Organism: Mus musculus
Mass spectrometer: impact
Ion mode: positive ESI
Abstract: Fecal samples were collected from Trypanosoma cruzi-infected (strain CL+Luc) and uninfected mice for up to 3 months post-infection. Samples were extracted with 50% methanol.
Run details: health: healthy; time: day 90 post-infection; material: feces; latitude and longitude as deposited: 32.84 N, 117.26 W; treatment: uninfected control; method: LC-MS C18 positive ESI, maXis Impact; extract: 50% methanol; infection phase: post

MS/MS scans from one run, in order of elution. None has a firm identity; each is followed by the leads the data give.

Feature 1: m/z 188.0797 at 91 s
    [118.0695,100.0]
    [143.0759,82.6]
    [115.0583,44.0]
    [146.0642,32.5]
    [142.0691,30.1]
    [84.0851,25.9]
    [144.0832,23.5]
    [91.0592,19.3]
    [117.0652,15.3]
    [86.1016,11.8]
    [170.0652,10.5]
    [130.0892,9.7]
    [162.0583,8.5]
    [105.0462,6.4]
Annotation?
No confident match or formula.

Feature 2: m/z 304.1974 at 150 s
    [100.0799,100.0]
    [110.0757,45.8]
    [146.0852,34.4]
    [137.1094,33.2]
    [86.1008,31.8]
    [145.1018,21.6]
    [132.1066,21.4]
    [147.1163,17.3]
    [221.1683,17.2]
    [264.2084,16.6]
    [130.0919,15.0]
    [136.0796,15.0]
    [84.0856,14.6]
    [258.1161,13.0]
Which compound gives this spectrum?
No confident match or formula.

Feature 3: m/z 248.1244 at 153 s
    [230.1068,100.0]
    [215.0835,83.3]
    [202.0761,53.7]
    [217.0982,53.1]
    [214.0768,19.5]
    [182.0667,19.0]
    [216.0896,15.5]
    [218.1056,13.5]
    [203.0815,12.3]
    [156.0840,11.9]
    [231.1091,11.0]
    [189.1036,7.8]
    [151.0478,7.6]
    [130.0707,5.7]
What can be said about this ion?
Reads as metal adduct ion. (p = 0.51)

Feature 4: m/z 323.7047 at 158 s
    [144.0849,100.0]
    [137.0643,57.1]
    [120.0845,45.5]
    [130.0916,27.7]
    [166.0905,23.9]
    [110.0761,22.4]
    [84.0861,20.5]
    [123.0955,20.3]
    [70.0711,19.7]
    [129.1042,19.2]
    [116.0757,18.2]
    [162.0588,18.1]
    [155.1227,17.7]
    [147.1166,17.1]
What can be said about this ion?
Unassigned.

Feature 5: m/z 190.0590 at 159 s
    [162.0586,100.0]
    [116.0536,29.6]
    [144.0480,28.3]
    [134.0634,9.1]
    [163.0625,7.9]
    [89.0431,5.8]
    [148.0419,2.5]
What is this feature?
Likely aluminium adduct ion: AlC10H11O2+. (p = 0.58)

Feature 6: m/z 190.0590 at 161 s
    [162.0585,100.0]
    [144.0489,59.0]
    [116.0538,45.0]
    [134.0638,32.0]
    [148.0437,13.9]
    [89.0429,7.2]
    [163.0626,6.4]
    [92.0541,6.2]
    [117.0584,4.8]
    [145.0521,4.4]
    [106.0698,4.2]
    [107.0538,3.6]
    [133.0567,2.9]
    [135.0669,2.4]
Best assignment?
Likely aluminium adduct ion: AlC10H11O2+. (p = 0.58)

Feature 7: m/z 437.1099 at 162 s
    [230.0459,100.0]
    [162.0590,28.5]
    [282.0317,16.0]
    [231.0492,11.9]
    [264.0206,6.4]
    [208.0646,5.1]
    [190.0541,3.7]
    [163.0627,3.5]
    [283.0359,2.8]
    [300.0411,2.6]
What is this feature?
No confident match or formula.

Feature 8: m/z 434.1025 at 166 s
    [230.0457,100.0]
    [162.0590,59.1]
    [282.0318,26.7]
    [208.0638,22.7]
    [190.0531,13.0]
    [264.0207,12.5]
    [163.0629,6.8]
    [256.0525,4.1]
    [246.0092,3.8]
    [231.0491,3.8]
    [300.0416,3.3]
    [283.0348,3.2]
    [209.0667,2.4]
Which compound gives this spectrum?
Formula candidates: C19H20N3O7S+ (98% of fragment height).

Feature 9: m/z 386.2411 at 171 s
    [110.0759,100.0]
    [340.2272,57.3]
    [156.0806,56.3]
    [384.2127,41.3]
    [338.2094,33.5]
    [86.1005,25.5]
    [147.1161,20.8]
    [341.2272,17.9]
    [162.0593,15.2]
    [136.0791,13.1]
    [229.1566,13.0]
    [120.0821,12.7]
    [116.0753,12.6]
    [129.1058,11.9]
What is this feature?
Unassigned.

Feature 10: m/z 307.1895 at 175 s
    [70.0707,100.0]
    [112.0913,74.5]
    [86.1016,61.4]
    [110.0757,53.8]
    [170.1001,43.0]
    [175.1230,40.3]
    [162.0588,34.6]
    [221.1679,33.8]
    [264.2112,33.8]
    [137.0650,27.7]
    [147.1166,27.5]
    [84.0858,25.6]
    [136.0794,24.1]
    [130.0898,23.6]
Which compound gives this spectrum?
Unassigned.

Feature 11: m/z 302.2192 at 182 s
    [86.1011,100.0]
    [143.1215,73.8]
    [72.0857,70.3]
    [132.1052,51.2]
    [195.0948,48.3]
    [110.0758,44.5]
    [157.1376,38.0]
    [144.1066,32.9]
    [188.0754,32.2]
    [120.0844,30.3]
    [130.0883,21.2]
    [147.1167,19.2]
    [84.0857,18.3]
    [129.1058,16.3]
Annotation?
No confident match or formula.

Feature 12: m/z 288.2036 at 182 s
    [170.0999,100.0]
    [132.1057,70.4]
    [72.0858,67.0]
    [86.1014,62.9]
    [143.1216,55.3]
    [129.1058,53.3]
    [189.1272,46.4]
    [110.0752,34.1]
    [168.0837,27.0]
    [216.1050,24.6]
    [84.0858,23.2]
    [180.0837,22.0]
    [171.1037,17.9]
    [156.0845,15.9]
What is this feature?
No confident match or formula.

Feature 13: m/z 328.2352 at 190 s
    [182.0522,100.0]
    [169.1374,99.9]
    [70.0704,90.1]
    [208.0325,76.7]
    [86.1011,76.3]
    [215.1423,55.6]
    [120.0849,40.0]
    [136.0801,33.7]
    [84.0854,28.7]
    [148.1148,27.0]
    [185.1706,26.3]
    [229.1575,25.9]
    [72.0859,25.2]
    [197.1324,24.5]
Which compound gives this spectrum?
Tentative composition C14H34NO7+. This spectrum alone may not be enough to confirm it. Much of the strong signal is not assigned to this ion.

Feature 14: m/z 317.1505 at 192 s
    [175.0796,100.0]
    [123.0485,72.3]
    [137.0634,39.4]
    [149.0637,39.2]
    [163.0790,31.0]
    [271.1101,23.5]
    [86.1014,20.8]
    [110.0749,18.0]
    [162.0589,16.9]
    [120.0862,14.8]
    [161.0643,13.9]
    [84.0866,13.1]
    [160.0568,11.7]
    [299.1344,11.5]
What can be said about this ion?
Tentative composition C15H22N2NaO4+. This ion alone may not settle the call. Much of the strong signal is not assigned to this ion.

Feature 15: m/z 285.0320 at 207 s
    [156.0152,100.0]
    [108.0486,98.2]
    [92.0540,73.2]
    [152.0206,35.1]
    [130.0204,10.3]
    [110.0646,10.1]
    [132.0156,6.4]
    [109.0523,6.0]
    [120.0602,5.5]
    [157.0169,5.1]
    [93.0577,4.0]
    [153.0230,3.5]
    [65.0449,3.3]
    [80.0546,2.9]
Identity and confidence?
Formula candidates: C7H14N2O6PS+ (82% of fragment height).
